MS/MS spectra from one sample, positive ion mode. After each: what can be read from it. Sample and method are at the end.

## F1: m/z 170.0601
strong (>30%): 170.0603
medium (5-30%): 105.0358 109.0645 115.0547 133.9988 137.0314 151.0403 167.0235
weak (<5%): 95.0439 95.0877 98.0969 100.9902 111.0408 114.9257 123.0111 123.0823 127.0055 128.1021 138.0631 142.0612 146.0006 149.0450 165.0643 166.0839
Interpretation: Ion formula probably C11H8NO+. Elutes at 120 s.

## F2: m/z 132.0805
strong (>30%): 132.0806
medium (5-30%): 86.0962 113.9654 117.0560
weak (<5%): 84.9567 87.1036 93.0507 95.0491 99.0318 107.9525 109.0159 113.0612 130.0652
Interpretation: The ion is C9H10N+. This scan alone may not settle the call. Elutes at 121 s.

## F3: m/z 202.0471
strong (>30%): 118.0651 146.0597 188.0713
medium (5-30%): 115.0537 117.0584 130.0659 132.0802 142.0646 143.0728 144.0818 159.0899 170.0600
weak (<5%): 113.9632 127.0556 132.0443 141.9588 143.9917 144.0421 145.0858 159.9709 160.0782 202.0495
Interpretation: Ion formula probably C9H9NNaO3+. This ion alone may not settle the call. Much of the strong signal is not assigned to this ion. Elutes at 121 s.

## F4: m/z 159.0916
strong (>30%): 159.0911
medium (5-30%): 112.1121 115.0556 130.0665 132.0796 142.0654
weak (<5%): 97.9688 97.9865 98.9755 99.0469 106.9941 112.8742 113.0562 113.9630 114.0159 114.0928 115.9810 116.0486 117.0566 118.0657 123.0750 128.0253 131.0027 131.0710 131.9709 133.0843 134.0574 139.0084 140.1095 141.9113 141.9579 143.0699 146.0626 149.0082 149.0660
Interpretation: The ion is C10H11N2+. This scan alone may not settle the call. Elutes at 123 s.

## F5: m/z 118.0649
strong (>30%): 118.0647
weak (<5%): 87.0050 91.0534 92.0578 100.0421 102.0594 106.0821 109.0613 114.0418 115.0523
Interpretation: The ion is C8H8N+. Elutes at 123 s.

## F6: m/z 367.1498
strong (>30%): 188.0703 [C11H10NO2+ (C6H13NO5 lost)] 229.0967 [C13H13N2O2+ (C4H10O5 lost)] 349.1393 [C17H21N2O6+ (H2O lost)]
medium (5-30%): 118.0648 [C8H8N+] 130.0648 [C9H8N+] 132.0800 [C9H10N+] 143.0712 144.0801 [C10H10N+] 146.0612 156.0804 [C11H10N+] 157.0830 168.0816 170.0601 [C11H8NO+ (C6H15NO6 lost)] 172.0653 189.0718 218.0663 [C8H12NO6+ (C9H11NO lost)] 230.1039 258.1123 [C15H16NO3+ (C2H7NO4 lost)] 271.1063 [C15H15N2O3+ (C2H8O4 lost)] 276.1239 331.1288 [C17H19N2O5+ (2 H2O lost)] 332.1124 [C17H18NO6+ (H2O + NH3 lost)] 333.1122 350.1423 367.1506 [precursor]
weak (<5%): 117.0626 173.1080 174.0768 182.0944 184.0747 186.0869 202.0865 [C12H12NO2+ (C5H11NO5 lost)] 231.0736 244.0948 303.1333 [C16H19N2O4+ (CH2O2 + H2O lost)] 314.1024
Interpretation: Likely 1-beta-D-Glucopyranosyl-L-tryptophan, NC(Cc1cn(C2OC(CO)C(O)C(O)C2O)c2ccccc12)C(=O)O or a close isomer (C17H22N2O7, [M+H]+). Estimated probability 0.82. Elutes at 125 s.
Candidates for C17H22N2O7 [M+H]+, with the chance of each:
Tryptophan 2-C-mannoside, NC(Cc1c(C2OC(CO)C(O)C(O)C2O)[nH]c2ccccc12)C(=O)O (30%)
1-beta-D-Glucopyranosyl-L-tryptophan, NC(Cc1cn(C2OC(CO)C(O)C(O)C2O)c2ccccc12)C(=O)O (22%)
O=C(O)C1Cc2c([nH]c3ccccc23)C(C(O)C(O)C(O)C(O)CO)N1 (3%)
something else (45%)

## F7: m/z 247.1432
strong (>30%): 85.0279 [C4H5O2+ (C10H14N2 lost)] 146.0591 [C9H8NO+ (C5H11NO lost)] 188.0707 [C11H10NO2+ (C3H9N lost)]
medium (5-30%): 86.0322 86.0974 115.0123 118.0656 [C8H8N+ (C6H11NO2 lost)] 144.0820 170.0597 [C11H8NO+ (C3H11NO lost)] 176.9810 187.0945 189.0741 222.9993 224.9761 229.1448 231.0718 247.1425 [precursor]
weak (<5%): 105.0340 [C7H5O+ (C7H14N2O lost)] 107.0488 115.0807 116.9714 137.0607 143.0748 158.0700 160.9185 163.0267 164.0402 178.1215 180.9823 190.0769 192.0496 203.0473 204.9366 207.1100 220.0587 225.0390
Interpretation: Ion formula probably C14H19N2O2+. Estimated probability 0.66. Elutes at 125 s.
Candidates, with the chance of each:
Hypaphorine, C[N+](C)(C)C(Cc1c[nH]c2ccccc12)C(=O)O as [M]+ (26%)
3-(1H-indol-3-yl)-2-(propan-2-ylamino)propanoic acid, CC(C)NC(Cc1c[nH]c2ccccc12)C(=O)O as [M+H]+ (5%)
something else (69%)

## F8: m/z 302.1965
strong (>30%): 102.0910 [C5H12NO+] 302.1953 [precursor]
medium (5-30%): 81.0700 [C6H9+] 123.1171 [C9H15+ (C6H13NO5 lost)] 124.1221 128.1052 130.0571 142.1307 153.0525 173.9836 215.0293 217.0381 241.1438 [C13H21O4+ (C2H7NO lost)] 242.0497 283.1341 287.1008
weak (<5%): 84.0812 [C5H10N+] 84.9557 95.0851 [C7H11+] 101.0222 [C4H5O3+] 121.0661 151.0751 [C9H11O2+ (C6H17NO3 lost)] 181.0501 182.0736 187.0289 188.0113 195.0849 202.0454 224.0854 233.0762 237.0056 251.0269 255.0744 262.0633 283.0339 296.9731
Interpretation: Ion C15H28NO5+, likely [M+H]+ of C15H27NO5; structure open. This scan alone may not settle the call. Estimated probability 0.76. Elutes at 126 s.
Candidates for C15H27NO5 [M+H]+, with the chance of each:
CC1(C)CC(OC(=O)CCC(=O)O)CC(C)(C)N1CCO (22%)
CCON1C(C)(C)CC(OC(=O)CCC(=O)O)CC1(C)C (4%)
something else (74%)

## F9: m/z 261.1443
strong (>30%): 86.0964 [C5H12N+ (C6H9NO5 lost)] 132.1013 [C6H14NO2+ (C5H7NO3 lost)] 244.1162 261.1445 [precursor]
medium (5-30%): 74.9752 83.0196 84.0438 [C4H6NO+ (C7H15NO4 lost)] 86.0618 87.1015 130.0497 [C5H8NO3+ (C6H13NO2 lost)] 131.9769 133.1051 153.0943 156.9612 170.1150 198.1125 [C10H16NO3+ (CH5NO2 lost)] 199.1163 202.0470 227.0667 237.8798 251.0380
weak (<5%): 91.0536 [C7H7+ (C4H14N2O5 lost)] 121.1009 [C9H13+ (C2H8N2O5 lost)] 128.1115 131.0014 147.0384 150.0553 [C8H8NO2+ (C3H13NO3 lost)] 156.0654 166.1310 175.0072 196.0055 219.0225 224.0560 237.0012 243.1324 254.0378
Interpretation: Likely gamma-Glutamylleucine, CC(C)CC(NC(=O)CCC(N)C(=O)O)C(=O)O or a close isomer (C11H20N2O5, [M+H]+). Likely class: Carboxylic acids and derivatives. This scan alone may not settle the call. Estimated probability 0.81. Elutes at 127 s.
Candidates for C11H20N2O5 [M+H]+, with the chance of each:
gamma-Glutamylleucine, CC(C)CC(NC(=O)CCC(N)C(=O)O)C(=O)O (39%)
gamma-Glu-Ile, CCC(C)C(NC(=O)CCC(N)C(=O)O)C(=O)O (16%)
Glu-Leu, CC(C)CC(NC(=O)C(N)CCC(=O)O)C(=O)O (3%)
2-[[(4S)-4-amino-4-carboxybutanoyl]amino]hexanoic acid, CCCCC(NC(=O)CCC(N)C(=O)O)C(=O)O (3%)
something else (39%)

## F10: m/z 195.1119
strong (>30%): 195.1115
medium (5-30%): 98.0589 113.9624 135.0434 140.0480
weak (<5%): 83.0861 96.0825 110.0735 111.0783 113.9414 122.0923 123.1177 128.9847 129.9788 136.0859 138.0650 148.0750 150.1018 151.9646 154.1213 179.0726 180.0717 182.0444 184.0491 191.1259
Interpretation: Ion formula probably C10H15N2O2+. This scan alone may not settle the call. Elutes at 127 s.

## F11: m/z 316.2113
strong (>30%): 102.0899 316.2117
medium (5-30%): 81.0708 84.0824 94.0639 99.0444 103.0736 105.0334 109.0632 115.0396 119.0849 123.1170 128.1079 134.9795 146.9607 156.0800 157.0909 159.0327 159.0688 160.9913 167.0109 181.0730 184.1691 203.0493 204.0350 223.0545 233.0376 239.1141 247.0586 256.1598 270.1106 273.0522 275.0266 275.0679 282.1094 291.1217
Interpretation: Ion formula probably C16H30NO5+. This scan alone may not settle the call. Elutes at 129 s.

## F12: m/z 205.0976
strong (>30%): 146.0599 [C9H8NO+ (C2H5NO lost)] 188.0708 [C11H10NO2+ (NH3 lost)]
medium (5-30%): 118.0650 [C8H8N+ (piece *c1c[nH]c2ccccc12)] 142.0684 144.0831 147.0625 159.0902 170.0612 189.0740
weak (<5%): 115.0642 117.0709 119.0687 125.9968 127.0365 128.9852 129.0549 131.9744 132.0798 [C9H10N+ (piece *Cc1c[nH]c2ccccc12)] 136.0756 143.0662 145.0718 146.1056 155.0561 158.9916 169.0750 171.0648 172.0816 173.0923 178.1220 181.0326 181.0721 186.0803 187.1227 188.0098 188.1194
Interpretation: [M+H]+ of C11H12N2O2, probably Tryptophan, NC(Cc1c[nH]c2ccccc12)C(=O)O. Likely class: Indoles and derivatives. This scan alone may not settle the call. Estimated probability 0.87. Elutes at 130 s.
Candidates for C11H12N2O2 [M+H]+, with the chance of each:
Tryptophan, NC(Cc1c[nH]c2ccccc12)C(=O)O (87%)
something else (13%)

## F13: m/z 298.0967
strong (>30%): 136.0614 [C5H6N5+ (C6H10O3S lost)]
medium (5-30%): 84.0879 95.0861 [C7H11+] 127.0805 130.0533 [C8H6N2+•] 137.0613 139.0452 [C7H9NS+•] 140.0257 141.0255 147.0010 147.0791 [C8H9N3+•] 163.0518 168.0896 172.0927 178.9988 183.0323 [C6H7N4OS+ (C5H9NO2 lost)] 189.0019 189.9798 194.9917 195.1134 [C10H15N2O2+ (CHN3OS lost)] 211.0643 [C8H11N4OS+ (C3H5NO2 lost)] 211.0875 220.0942 223.0664 245.1094 252.1651 253.0005 254.0580 [C10H12N3O3S+ (CH4N2 lost)] 255.9736 257.2108 263.2292 279.1200 279.2357 281.2483 294.9995 296.1342
Interpretation: Ion formula probably C11H16N5O3S+. Estimated probability 0.66. Elutes at 134 s.

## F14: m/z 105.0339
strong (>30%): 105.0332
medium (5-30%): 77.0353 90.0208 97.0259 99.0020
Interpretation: The ion is C7H5O+. This scan alone may not settle the call. Elutes at 136 s.

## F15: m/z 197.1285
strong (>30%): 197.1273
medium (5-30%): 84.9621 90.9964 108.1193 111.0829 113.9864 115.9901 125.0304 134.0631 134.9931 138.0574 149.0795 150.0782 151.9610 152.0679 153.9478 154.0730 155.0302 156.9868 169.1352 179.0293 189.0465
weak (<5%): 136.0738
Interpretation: Ion formula probably C10H17N2O2+. Elutes at 137 s.

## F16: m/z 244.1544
strong (>30%): 102.0910 [C5H12NO+ (C7H10O3 lost)] 123.1162 [C9H15+ (C3H7NO4 lost)] 188.0723
medium (5-30%): 81.0698 [C6H9+ (C6H13NO4 lost)] 85.0291 [C4H5O2+ (C8H17NO2 lost)] 103.0958 115.0560 118.0645 [C8H8N+ (C4H14O4 lost)] 124.1188 144.0815 [C10H10N+ (C2H12O4 lost)] 145.0482 146.0597 [C9H8NO+ (C3H14O3 lost)] 184.1687 187.0966 [C9H15O4+ (C3H7N lost)] 199.0865 244.1549 [precursor]
weak (<5%): 83.0487 [C5H7O+ (C7H15NO3 lost)] 84.0412 85.0662 86.0986 128.1078 [C7H14NO+ (C5H8O3 lost)] 135.9490 137.9732 141.9590 143.0730 161.0956 170.0621 181.0894 197.1341 199.1493 200.0836 201.1228 203.0520 223.1567 223.9601 241.0614
Interpretation: Ion formula probably C12H22NO4+. Estimated probability 0.80. Elutes at 137 s.

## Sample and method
Sample origin: Homo sapiens
Instrument: maXis 4G
Preparation in this study: Plasma extracted with the blood plasma SOP; analysed by untargeted LC-MS/MS on a maXis 4G QTOF.
This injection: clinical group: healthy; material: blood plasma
Study: Nobel twin study blood plasma
Keywords: blood, serum, twins, NAFLD, Cirrhosis
